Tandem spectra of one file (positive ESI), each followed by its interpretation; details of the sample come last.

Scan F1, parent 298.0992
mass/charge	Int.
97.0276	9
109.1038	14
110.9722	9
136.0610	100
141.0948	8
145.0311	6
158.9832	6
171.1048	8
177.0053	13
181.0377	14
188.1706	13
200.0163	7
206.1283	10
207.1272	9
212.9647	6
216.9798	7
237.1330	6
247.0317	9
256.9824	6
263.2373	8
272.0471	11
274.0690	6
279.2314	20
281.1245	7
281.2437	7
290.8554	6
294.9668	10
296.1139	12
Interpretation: [M+H]+ of C11H15N5O3S; best candidate, uncertain: 5'-methylthioadenosine, CSCC1OC(n2cnc3c(N)ncnc32)C(O)C1O. This scan alone may not settle the call. Elutes at 1.0 min.
Candidates for C11H15N5O3S [M+H]+, with the chance of each: 5'-methylthioadenosine, CSCC1OC(n2cnc3c(N)ncnc32)C(O)C1O, p=51%; CSC1C(O)C(CO)OC1n1cnc2c(N)ncnc21, p=5%; CC1(n2cnc3c(N)ncnc32)OC(CO)C(O)C1S, p=5%; something else, p=39%
Annotated peaks: 206.1283 C11H16N3O+; 145.0311 C6H9O2S+; 136.0610 C5H6N5+; 97.0276 C5H5O2+

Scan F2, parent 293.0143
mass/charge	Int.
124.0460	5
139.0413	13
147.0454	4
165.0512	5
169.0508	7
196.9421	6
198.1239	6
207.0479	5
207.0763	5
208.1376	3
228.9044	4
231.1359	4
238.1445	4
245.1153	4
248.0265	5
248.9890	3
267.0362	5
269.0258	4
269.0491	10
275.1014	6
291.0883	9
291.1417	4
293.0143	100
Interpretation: Tentative composition C9H10N4NaO2S2+. This scan alone may not settle the call. Elutes at 2.2 min.

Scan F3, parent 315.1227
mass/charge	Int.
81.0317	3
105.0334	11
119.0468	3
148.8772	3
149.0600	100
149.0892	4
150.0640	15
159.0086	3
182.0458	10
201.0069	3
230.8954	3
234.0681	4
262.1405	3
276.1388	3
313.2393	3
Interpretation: C18H19O5+; most likely C18H18O5 as [M+H]+. No structure assigned. This scan alone may not settle the call. Elutes at 0.6 min.
Candidates for C18H18O5 [M+H]+, with the chance of each: Diethylene glycol dibenzoate, O=C(OCCOCCOC(=O)c1ccccc1)c1ccccc1, p=40%; something else, p=60%
Annotated peaks: 149.0600 C9H9O2+; 105.0334 C7H5O+

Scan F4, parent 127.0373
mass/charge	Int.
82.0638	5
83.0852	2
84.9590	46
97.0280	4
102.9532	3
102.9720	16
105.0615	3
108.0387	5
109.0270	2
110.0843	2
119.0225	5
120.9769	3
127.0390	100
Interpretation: Reads as inorganic or metal-containing ion. Elutes at 0.6 min.

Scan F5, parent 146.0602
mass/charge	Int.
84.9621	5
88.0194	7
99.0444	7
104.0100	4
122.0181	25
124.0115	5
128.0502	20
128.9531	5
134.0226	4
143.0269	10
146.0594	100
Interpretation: Composition C9H8NO+; not identified further. May be an in-source fragment. Elutes at 2.1 min.

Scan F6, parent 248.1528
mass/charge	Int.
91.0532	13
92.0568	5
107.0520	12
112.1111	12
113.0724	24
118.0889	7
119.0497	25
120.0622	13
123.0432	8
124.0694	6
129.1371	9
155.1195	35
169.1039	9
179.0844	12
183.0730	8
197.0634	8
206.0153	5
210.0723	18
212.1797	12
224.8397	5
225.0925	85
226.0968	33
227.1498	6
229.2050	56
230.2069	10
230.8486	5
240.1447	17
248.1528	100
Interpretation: Fragments with one fitting formula: 112.1111 C7H14N+. Elutes at 2.3 min.

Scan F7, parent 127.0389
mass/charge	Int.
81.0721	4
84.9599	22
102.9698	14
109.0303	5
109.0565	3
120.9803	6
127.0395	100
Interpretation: Reads as inorganic or metal-containing ion. Elutes at 0.6 min.

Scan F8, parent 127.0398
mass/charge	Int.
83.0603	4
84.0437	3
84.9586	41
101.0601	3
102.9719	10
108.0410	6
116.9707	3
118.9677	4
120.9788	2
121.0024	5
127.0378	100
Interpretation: Reads as inorganic or metal-containing ion. Elutes at 1.2 min.

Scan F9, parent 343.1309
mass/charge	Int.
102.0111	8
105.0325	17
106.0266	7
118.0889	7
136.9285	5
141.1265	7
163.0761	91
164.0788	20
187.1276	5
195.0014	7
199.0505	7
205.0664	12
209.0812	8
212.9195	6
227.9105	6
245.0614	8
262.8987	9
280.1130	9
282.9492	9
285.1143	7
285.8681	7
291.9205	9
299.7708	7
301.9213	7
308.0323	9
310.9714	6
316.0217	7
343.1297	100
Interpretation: C18H19N2O5+; most likely C18H18N2O5 as [M+H]+. No structure assigned. This scan alone may not settle the call. Elutes at 2.2 min.
Annotated peaks: 343.1297 C18H19N2O5+ precursor; 285.1143 C17H17O4+; 245.0614 C17H9O2+; 209.0812 C11H13O4+; 205.0664 C15H9O+; 199.0505 C11H7N2O2+; 163.0761 C10H11O2+; 105.0325 C7H5O+

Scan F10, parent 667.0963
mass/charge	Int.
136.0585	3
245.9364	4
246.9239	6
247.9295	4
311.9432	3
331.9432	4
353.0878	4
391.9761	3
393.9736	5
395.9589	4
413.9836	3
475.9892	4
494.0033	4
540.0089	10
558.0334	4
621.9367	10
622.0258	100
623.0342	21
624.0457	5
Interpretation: Tentative composition C25H20Cl2F7N8O2+. This scan alone may not settle the call. Elutes at 0.9 min.

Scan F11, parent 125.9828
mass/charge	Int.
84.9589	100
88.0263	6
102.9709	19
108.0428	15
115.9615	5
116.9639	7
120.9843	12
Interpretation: Likely calcium adduct ion: CaC3H4NO2+. Elutes at 1.9 min.

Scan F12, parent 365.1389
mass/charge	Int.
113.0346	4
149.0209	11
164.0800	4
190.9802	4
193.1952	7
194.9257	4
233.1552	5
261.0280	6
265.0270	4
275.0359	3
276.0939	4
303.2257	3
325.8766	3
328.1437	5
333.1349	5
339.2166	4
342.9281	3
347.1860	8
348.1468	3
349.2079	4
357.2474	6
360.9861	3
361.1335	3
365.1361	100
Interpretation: Composition C20H22NaO5+; not identified further. This ion alone may not settle the call. Elutes at 0.7 min.

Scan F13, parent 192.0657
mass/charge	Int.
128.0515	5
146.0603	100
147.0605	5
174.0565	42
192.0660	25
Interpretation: [M+H]+ of C10H9NO3; best candidate, uncertain: (2-oxo-2,3-dihydro-1H-indol-3-yl)acetic acid, O=C(O)CC1C(O)=Nc2ccccc21. This scan alone may not settle the call. Elutes at 2.1 min.
Candidates for C10H9NO3 [M+H]+, with the chance of each: (2-oxo-2,3-dihydro-1H-indol-3-yl)acetic acid, O=C(O)CC1C(O)=Nc2ccccc21, p=57%; 5-hydroxyindole-3-acetic acid, O=C(O)Cc1c[nH]c2ccc(O)cc12, p=4%; something else, p=39%
Annotated peaks: 192.0660 C10H10NO3+ precursor; 146.0603 C9H8NO+

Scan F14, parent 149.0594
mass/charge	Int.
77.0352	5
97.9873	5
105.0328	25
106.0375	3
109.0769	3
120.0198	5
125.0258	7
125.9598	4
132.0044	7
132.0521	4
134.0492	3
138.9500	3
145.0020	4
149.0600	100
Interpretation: C9H9O2+; most likely C9H8O2 as [M+H]+. No structure assigned. Elutes at 0.6 min.

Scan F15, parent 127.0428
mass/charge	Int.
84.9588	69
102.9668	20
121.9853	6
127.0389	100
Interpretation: Reads as inorganic or metal-containing ion. This scan alone may not settle the call. Elutes at 1.2 min.

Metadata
Sample origin: Homo sapiens
Instrument: impact
Sample: method: C18 reverse phase, ESI positive, Maxis Impact HD; material: feces; extract: ethanol-water (9:1); clinical group: healthy; time: day 24
Project: Malawi Legume Study
